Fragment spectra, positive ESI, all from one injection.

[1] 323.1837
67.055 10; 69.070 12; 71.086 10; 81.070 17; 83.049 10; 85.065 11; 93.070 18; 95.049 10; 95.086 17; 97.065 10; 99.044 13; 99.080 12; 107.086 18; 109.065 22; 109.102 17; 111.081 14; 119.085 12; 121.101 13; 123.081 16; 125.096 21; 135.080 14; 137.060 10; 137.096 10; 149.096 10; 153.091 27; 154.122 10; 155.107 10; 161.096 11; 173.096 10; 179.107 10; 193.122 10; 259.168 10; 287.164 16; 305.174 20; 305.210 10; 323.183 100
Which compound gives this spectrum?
Best ion formula, uncertain: C18H27O5+. This scan alone may not settle the call. (p = 0.90). tR 189 s.
Assigned peaks: 67.055 = C5H7+; 69.070 = C5H9+; 71.086 = C5H11+; 81.070 = C6H9+; 83.049 = C5H7O+; 85.065 = C5H9O+; 93.070 = C7H9+; 95.049 = C6H7O+; 95.086 = C7H11+; 97.065 = C6H9O+; 99.044 = C5H7O2+; 99.080 = C6H11O+; 107.086 = C8H11+; 109.065 = C7H9O+; 109.102 = C8H13+; 111.081 = C7H11O+; 119.085 = C9H11+; 121.101 = C9H13+; 123.081 = C8H11O+; 125.096 = C8H13O+; 135.080 = C9H11O+; 137.060 = C8H9O2+; 137.096 = C9H13O+; 149.096 = C10H13O+; 153.091 = C9H13O2+; 155.107 = C9H15O2+; 161.096 = C11H13O+; 173.096 = C12H13O+; 179.107 = C11H15O2+; 193.122 = C12H17O2+; 259.168 = C17H23O2+; 287.164 = C18H23O3+; 305.174 = C18H25O4+; 323.183 = C18H27O5+ precursor

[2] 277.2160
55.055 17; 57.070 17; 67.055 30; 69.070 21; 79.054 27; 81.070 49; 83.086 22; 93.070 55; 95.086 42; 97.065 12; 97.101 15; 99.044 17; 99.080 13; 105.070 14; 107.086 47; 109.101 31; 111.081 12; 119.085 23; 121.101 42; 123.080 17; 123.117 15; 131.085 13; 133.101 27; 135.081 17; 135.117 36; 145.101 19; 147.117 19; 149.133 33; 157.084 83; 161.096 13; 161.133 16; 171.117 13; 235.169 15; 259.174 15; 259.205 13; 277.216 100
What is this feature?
The ion is C18H29O2+. (p = 1.00). tR 190 s.
Assigned peaks: 55.055 = C4H7+; 57.070 = C4H9+; 67.055 = C5H7+; 69.070 = C5H9+; 79.054 = C6H7+; 81.070 = C6H9+; 83.086 = C6H11+; 93.070 = C7H9+; 95.086 = C7H11+; 97.065 = C6H9O+; 97.101 = C7H13+; 99.044 = C5H7O2+; 99.080 = C6H11O+; 105.070 = C8H9+; 107.086 = C8H11+; 109.101 = C8H13+; 111.081 = C7H11O+; 119.085 = C9H11+; 121.101 = C9H13+; 123.080 = C8H11O+; 123.117 = C9H15+; 131.085 = C10H11+; 133.101 = C10H13+; 135.081 = C9H11O+; 135.117 = C10H15+; 145.101 = C11H13+; 147.117 = C11H15+; 149.133 = C11H17+; 161.096 = C11H13O+; 161.133 = C12H17+; 235.169 = C15H23O2+; 259.205 = C18H27O+; 277.216 = C18H29O2+ precursor

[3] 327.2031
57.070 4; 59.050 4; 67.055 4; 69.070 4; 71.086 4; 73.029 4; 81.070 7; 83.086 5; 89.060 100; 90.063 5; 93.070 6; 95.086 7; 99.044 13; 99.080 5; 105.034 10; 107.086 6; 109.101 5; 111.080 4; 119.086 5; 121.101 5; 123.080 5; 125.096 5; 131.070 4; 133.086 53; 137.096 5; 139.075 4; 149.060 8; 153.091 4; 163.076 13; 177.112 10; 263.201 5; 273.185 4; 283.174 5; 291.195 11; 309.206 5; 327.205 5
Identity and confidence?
[M+H]+ of C14H30O8; best candidate, uncertain: heptaethylene glycol, OCCOCCOCCOCCOCCOCCOCCO. (p = 0.58). tR 197 s.
Assigned peaks: 67.055 = C5H7+; 73.029 = C3H5O2+; 81.070 = C6H9+; 83.086 = C6H11+; 89.060 = C4H9O2+; 93.070 = C7H9+; 95.086 = C7H11+; 99.044 = C5H7O2+; 99.080 = C6H11O+; 105.034 = C7H5O+; 107.086 = C8H11+; 109.101 = C8H13+; 111.080 = C7H11O+; 119.086 = C9H11+; 121.101 = C9H13+; 123.080 = C8H11O+; 125.096 = C8H13O+; 133.086 = C6H13O3+; 137.096 = C9H13O+; 149.060 = C9H9O2+; 163.076 = C10H11O2+; 177.112 = C8H17O4+; 283.174 = C12H27O7+; 327.205 = C14H31O8+ precursor
Chance of each structure for C14H30O8 [M+H]+: heptaethylene glycol, OCCOCCOCCOCCOCCOCCOCCO (58%); not listed (42%)

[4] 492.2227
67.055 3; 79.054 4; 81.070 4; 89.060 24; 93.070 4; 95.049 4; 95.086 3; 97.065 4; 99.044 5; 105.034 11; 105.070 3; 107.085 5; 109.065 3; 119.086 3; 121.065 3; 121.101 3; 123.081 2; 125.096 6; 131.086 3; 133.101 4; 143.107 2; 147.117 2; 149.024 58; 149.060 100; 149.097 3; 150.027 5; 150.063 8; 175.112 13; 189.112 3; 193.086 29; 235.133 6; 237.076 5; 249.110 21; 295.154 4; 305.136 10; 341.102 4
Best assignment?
C25H34NO9+; most likely C25H30O9 as [M+NH4]+. No structure assigned. (p = 0.81). tR 198 s.
Assigned peaks: 89.060 = C4H9O2+; 99.044 = C5H7O2+; 105.034 = C7H5O+; 107.085 = C8H11+; 125.096 = C8H13O+; 149.024 = C8H5O3+; 149.060 = C9H9O2+; 175.112 = C12H15O+; 193.086 = C11H13O3+; 235.133 = C14H19O3+; 237.076 = C12H13O5+

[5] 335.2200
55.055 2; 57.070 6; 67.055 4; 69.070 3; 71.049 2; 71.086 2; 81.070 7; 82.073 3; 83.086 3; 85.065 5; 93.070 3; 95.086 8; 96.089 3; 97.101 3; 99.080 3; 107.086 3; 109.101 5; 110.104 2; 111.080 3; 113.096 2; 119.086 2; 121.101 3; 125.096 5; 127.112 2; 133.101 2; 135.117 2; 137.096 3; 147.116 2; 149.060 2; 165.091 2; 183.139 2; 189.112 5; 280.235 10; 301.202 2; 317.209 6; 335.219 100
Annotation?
Best ion formula, uncertain: C18H32NaO4+. (p = 0.90). tR 202 s.
Assigned peaks: 55.055 = C4H7+; 57.070 = C4H9+; 67.055 = C5H7+; 69.070 = C5H9+; 71.049 = C4H7O+; 71.086 = C5H11+; 81.070 = C6H9+; 83.086 = C6H11+; 85.065 = C5H9O+; 93.070 = C7H9+; 95.086 = C7H11+; 97.101 = C7H13+; 99.080 = C6H11O+; 107.086 = C8H11+; 109.101 = C8H13+; 111.080 = C7H11O+; 113.096 = C7H13O+; 119.086 = C9H11+; 121.101 = C9H13+; 125.096 = C8H13O+; 127.112 = C8H15O+; 133.101 = C10H13+; 135.117 = C10H15+; 137.096 = C9H13O+; 147.116 = C11H15+; 149.060 = C9H9O2+; 165.091 = C10H13O2+; 183.139 = C11H19O2+; 189.112 = C9H17O4+; 317.209 = C18H30NaO3+; 335.219 = C18H32NaO4+ precursor

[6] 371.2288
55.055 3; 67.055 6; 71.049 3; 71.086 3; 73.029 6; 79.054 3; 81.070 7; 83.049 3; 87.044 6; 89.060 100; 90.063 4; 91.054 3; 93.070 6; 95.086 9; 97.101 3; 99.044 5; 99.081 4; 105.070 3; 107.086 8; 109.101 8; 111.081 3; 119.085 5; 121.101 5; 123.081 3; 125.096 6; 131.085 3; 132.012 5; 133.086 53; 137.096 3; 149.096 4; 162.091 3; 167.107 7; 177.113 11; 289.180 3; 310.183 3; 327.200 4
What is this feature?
Small ions: 119.085 C9H11+, 109.101 C8H13+, 107.086 C8H11+, 95.086 C7H11+, 93.070 C7H9+, 89.060 C4H9O2+, 87.044 C4H7O2+, 81.070 C6H9+, 73.029 C3H5O2+, 67.055 C5H7+. Possible markers: 89.060 (polyethylene glycol unit). Tentative formulas, best first: C16H35O9+, score 0.34. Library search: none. tR 202 s.

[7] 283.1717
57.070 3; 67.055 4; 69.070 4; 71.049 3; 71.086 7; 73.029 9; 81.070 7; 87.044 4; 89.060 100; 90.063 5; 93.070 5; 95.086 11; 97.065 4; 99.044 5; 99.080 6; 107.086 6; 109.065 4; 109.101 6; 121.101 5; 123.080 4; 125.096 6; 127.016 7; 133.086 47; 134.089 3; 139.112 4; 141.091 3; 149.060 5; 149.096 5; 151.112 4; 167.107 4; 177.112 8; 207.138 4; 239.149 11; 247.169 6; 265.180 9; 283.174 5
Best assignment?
Best ion formula, uncertain: C19H23O2+. Possibly formed in the source. (p = 0.74). tR 202 s.
Assigned peaks: 69.070 = C5H9+; 71.086 = C5H11+; 73.029 = C3H5O2+; 81.070 = C6H9+; 87.044 = C4H7O2+; 93.070 = C7H9+; 95.086 = C7H11+; 99.044 = C5H7O2+; 99.080 = C6H11O+; 107.086 = C8H11+; 109.065 = C7H9O+; 109.101 = C8H13+; 121.101 = C9H13+; 123.080 = C8H11O+; 125.096 = C8H13O+; 139.112 = C9H15O+; 149.060 = C9H9O2+; 149.096 = C10H13O+; 151.112 = C10H15O+; 207.138 = C13H19O2+

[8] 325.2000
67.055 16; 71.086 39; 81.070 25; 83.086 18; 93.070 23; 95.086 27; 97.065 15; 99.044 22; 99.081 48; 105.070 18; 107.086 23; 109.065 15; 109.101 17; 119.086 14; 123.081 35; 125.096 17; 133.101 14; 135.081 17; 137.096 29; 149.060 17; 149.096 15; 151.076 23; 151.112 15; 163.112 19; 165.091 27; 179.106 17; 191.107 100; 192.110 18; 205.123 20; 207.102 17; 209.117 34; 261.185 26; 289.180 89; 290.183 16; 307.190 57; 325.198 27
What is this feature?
Tentatively the lipid FA 18:4;O3 (C18H28O5, [M+H]+). (p = 0.58). tR 204 s.
Assigned peaks: 67.055 = C5H7+; 71.086 = C5H11+; 81.070 = C6H9+; 83.086 = C6H11+; 93.070 = C7H9+; 95.086 = C7H11+; 97.065 = C6H9O+; 99.044 = C5H7O2+; 99.081 = C6H11O+; 105.070 = C8H9+; 107.086 = C8H11+; 109.065 = C7H9O+; 109.101 = C8H13+; 119.086 = C9H11+; 123.081 = C8H11O+; 125.096 = C8H13O+; 133.101 = C10H13+; 135.081 = C9H11O+; 137.096 = C9H13O+; 149.060 = C9H9O2+; 149.096 = C10H13O+; 151.076 = C9H11O2+; 151.112 = C10H15O+; 163.112 = C11H15O+; 165.091 = C10H13O2+; 179.106 = C11H15O2+; 191.107 = C12H15O2+; 205.123 = C13H17O2+; 207.102 = C12H15O3+; 209.117 = C12H17O3+; 261.185 = C17H25O2+; 289.180 = C18H25O3+; 307.190 = C18H27O4+; 325.198 = C18H29O5+ precursor

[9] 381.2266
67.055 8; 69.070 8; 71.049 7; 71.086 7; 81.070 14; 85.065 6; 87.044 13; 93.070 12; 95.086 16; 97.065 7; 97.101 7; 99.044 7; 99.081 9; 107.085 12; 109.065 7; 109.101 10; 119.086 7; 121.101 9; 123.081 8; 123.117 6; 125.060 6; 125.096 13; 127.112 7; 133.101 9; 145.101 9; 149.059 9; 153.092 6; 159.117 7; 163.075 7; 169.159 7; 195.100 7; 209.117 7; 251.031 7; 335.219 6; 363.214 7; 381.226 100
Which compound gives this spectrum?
Best ion formula, uncertain: C21H33O6+. (p = 0.61). tR 205 s.
Assigned peaks: 67.055 = C5H7+; 69.070 = C5H9+; 71.049 = C4H7O+; 71.086 = C5H11+; 81.070 = C6H9+; 85.065 = C5H9O+; 87.044 = C4H7O2+; 93.070 = C7H9+; 95.086 = C7H11+; 97.065 = C6H9O+; 97.101 = C7H13+; 99.044 = C5H7O2+; 99.081 = C6H11O+; 107.085 = C8H11+; 109.065 = C7H9O+; 109.101 = C8H13+; 119.086 = C9H11+; 121.101 = C9H13+; 123.081 = C8H11O+; 123.117 = C9H15+; 125.060 = C7H9O2+; 125.096 = C8H13O+; 127.112 = C8H15O+; 133.101 = C10H13+; 145.101 = C11H13+; 149.059 = C9H9O2+; 153.092 = C9H13O2+; 159.117 = C12H15+; 163.075 = C10H11O2+; 169.159 = C11H21O+; 195.100 = C11H15O3+; 209.117 = C12H17O3+; 335.219 = C20H31O4+; 381.226 = C21H33O6+ precursor

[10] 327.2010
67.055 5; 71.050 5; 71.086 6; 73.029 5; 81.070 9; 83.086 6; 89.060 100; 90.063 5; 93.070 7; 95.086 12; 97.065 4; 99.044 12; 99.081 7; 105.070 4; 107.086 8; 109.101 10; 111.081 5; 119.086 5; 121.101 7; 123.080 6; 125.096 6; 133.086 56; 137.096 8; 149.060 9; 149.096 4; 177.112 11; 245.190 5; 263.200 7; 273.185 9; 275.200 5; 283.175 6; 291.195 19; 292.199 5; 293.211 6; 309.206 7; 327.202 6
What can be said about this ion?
[M+H]+ of C14H30O8, probably heptaethylene glycol, OCCOCCOCCOCCOCCOCCOCCO. Likely class: Organooxygen compounds. This scan alone may not settle the call. (p = 0.90). tR 206 s.
Assigned peaks: 67.055 = C5H7+; 71.050 = C4H7O+; 71.086 = C5H11+; 73.029 = C3H5O2+; 81.070 = C6H9+; 83.086 = C6H11+; 89.060 = C4H9O2+ (piece *CCOCCO); 93.070 = C7H9+; 95.086 = C7H11+; 97.065 = C6H9O+; 99.044 = C5H7O2+; 99.081 = C6H11O+; 105.070 = C8H9+; 107.086 = C8H11+; 109.101 = C8H13+; 111.081 = C7H11O+; 119.086 = C9H11+; 121.101 = C9H13+; 123.080 = C8H11O+; 125.096 = C8H13O+; 133.086 = C6H13O3+ (piece *CCOCCOCCO); 137.096 = C9H13O+; 149.060 = C9H9O2+; 149.096 = C10H13O+; 177.112 = C8H17O4+ (piece *CCOCCOCCOCCO); 283.175 = C12H27O7+; 327.202 = C14H31O8+ precursor
Chance of each structure for C14H30O8 [M+H]+: heptaethylene glycol, OCCOCCOCCOCCOCCOCCOCCO (90%); not listed (10%)

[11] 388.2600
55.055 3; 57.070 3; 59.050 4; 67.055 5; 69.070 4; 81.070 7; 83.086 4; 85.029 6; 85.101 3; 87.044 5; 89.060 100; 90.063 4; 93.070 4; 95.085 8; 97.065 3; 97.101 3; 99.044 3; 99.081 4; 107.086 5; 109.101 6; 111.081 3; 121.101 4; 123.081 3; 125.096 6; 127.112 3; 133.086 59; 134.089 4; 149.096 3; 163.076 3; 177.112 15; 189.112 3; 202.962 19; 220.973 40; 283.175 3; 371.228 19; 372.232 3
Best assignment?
Small ions: 109.101 C8H13+, 107.086 C8H11+, 95.085 C7H11+, 89.060 C4H9O2+, 85.029 C4H5O2+, 81.070 C6H9+. Possible markers: 89.060 (polyethylene glycol unit). Formula: undetermined. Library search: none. tR 208 s.

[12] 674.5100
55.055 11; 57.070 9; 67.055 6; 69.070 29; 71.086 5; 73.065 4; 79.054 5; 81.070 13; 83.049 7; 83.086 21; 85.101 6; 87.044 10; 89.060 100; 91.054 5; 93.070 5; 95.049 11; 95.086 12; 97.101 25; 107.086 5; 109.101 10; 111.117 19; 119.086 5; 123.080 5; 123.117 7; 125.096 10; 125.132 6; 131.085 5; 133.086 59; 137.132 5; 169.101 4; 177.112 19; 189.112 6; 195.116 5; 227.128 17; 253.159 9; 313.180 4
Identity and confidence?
[M+NH4]+ of C33H68O12; a weak lead is CCCCCCCCCCCOCCOCCOCCOCCOCCOCCOCCOCCOCCOCCOCCO or something close to it. (p = 0.52). tR 211 s.
Assigned peaks: 55.055 = C4H7+; 57.070 = C4H9+; 67.055 = C5H7+; 69.070 = C5H9+; 71.086 = C5H11+; 73.065 = C4H9O+; 79.054 = C6H7+; 81.070 = C6H9+; 83.049 = C5H7O+; 83.086 = C6H11+; 85.101 = C6H13+; 87.044 = C4H7O2+; 89.060 = C4H9O2+; 91.054 = C7H7+; 93.070 = C7H9+; 95.049 = C6H7O+; 95.086 = C7H11+; 97.101 = C7H13+; 107.086 = C8H11+; 109.101 = C8H13+; 111.117 = C8H15+; 119.086 = C9H11+; 123.080 = C8H11O+; 123.117 = C9H15+; 125.096 = C8H13O+; 125.132 = C9H17+; 131.085 = C10H11+; 133.086 = C6H13O3+; 137.132 = C10H17+; 169.101 = C13H13+; 177.112 = C8H17O4+; 189.112 = C9H17O4+; 195.116 = C15H15+; 227.128 = C12H19O4+; 253.159 = C18H21O+; 313.180 = C20H25O3+

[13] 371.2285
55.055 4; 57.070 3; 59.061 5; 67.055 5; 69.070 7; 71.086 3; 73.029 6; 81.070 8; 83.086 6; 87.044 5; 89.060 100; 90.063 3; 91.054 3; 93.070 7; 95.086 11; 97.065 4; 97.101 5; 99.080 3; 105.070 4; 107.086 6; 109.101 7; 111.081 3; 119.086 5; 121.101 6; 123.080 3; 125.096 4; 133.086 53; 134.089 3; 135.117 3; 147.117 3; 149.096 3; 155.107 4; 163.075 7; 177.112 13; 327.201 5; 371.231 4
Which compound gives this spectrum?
Best ion formula, uncertain: C16H35O9+. (p = 0.51). tR 213 s.
Assigned peaks: 67.055 = C5H7+; 69.070 = C5H9+; 73.029 = C3H5O2+; 81.070 = C6H9+; 83.086 = C6H11+; 87.044 = C4H7O2+; 89.060 = C4H9O2+; 93.070 = C7H9+; 95.086 = C7H11+; 97.101 = C7H13+; 105.070 = C8H9+; 107.086 = C8H11+; 109.101 = C8H13+; 119.086 = C9H11+; 121.101 = C9H13+; 133.086 = C6H13O3+; 155.107 = C9H15O2+; 163.075 = C10H11O2+; 177.112 = C8H17O4+; 327.201 = C14H31O8+; 371.231 = C16H35O9+ precursor

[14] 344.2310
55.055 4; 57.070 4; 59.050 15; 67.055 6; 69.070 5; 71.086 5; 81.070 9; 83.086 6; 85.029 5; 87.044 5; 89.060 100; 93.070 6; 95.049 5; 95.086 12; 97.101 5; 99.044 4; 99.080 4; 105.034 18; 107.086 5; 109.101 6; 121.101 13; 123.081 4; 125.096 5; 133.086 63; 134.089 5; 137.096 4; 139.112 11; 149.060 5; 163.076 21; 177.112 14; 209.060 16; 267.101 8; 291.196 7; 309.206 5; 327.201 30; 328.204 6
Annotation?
Small ions: 121.101 C9H13+, 109.101 C8H13+, 107.086 C8H11+, 95.086 C7H11+, 93.070 C7H9+, 89.060 C4H9O2+, 85.029 C4H5O2+, 83.086 C6H11+, 81.070 C6H9+, 69.070 C5H9+, 67.055 C5H7+, 59.050 C3H7O+. Possible markers: 89.060 (polyethylene glycol unit). Formula: undetermined. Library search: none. tR 214 s.

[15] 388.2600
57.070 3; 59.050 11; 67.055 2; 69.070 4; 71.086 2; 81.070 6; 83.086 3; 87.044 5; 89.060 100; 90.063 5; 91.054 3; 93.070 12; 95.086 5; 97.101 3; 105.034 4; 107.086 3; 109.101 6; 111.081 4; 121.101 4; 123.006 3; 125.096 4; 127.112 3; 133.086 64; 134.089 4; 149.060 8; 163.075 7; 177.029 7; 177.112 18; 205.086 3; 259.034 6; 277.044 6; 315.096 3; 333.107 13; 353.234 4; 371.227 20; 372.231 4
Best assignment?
Small ions: 109.101 C8H13+, 95.086 C7H11+, 93.070 C7H9+, 89.060 C4H9O2+, 81.070 C6H9+, 59.050 C3H7O+. Possible markers: 89.060 (polyethylene glycol unit). Formula: undetermined. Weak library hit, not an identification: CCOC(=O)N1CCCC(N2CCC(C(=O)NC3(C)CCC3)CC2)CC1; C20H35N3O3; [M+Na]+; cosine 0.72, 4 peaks. tR 219 s.

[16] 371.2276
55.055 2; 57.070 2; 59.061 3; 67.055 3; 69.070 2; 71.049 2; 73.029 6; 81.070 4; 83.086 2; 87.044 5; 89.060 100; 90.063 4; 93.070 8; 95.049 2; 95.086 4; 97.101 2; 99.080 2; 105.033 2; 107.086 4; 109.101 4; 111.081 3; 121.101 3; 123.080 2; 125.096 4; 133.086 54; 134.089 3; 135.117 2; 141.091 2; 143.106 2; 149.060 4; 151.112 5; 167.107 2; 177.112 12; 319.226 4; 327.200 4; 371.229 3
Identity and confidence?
[M+H]+ of C16H34O9; best candidate, uncertain: Octaethylene glycol, OCCOCCOCCOCCOCCOCCOCCOCCO. (p = 0.62). tR 224 s.
Assigned peaks: 73.029 = C3H5O2+; 81.070 = C6H9+; 87.044 = C4H7O2+; 89.060 = C4H9O2+; 93.070 = C7H9+; 107.086 = C8H11+; 133.086 = C6H13O3+; 151.112 = C10H15O+; 177.112 = C8H17O4+; 327.200 = C14H31O8+; 371.229 = C16H35O9+ precursor
Chance of each structure for C16H34O9 [M+H]+: Octaethylene glycol, OCCOCCOCCOCCOCCOCCOCCOCCO (62%); not listed (38%)

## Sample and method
Organism: Homo sapiens
Instrument: Q Exactive
Extract: ethanol-water (9:1)
Method: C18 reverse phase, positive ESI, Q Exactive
Material: feces
Time: day 3
Keywords: SEED, untargeted metabolomics, fecal
Repository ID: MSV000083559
